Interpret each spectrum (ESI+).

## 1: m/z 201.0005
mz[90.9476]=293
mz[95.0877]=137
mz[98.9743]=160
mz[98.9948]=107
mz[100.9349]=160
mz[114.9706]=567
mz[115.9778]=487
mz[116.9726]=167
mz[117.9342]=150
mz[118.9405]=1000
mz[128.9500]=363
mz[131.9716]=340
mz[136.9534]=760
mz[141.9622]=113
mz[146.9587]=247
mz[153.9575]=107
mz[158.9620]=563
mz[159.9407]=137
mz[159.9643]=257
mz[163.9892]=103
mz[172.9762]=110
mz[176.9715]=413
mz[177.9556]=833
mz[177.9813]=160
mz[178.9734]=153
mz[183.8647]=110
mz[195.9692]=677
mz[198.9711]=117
Likely inorganic or metal-containing ion. It comes off at 15.0 min.

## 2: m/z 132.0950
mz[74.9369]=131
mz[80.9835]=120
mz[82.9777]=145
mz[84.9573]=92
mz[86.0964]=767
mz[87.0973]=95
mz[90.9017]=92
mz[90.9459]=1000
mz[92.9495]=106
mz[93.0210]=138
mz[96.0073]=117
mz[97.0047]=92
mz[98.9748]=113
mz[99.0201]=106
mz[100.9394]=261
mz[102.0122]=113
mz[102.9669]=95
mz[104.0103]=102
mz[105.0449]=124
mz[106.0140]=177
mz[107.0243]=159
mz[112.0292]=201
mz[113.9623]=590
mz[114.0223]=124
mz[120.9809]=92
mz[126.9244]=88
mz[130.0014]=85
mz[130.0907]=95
No confident formula. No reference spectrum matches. It comes off at 15.0 min.

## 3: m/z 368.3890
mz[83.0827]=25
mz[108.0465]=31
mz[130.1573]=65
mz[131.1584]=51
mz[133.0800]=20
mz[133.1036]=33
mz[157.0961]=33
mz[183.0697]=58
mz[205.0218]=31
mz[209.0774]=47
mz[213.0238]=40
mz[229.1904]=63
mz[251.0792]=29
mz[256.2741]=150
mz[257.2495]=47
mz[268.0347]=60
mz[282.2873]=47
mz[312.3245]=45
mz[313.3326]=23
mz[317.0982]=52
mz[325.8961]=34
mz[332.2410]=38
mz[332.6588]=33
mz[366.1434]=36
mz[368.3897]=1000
Best ion formula, uncertain: C24H50NO+. It comes off at 12.9 min.

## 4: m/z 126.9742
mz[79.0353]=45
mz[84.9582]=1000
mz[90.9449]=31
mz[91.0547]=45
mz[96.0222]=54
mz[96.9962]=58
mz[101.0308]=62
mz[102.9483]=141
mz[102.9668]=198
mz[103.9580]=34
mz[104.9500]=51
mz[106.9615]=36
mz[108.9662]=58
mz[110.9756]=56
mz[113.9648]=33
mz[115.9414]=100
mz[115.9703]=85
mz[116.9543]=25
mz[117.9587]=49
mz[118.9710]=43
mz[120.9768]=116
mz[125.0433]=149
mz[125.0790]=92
Likely inorganic or metal-containing ion. It comes off at 15.0 min.

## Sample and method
Organism or sample type: Mus musculus
Instrument: maXis
Preparation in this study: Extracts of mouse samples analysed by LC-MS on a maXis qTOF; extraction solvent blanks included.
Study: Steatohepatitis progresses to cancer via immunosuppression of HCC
Tags: HCC, NAFLD, NASH
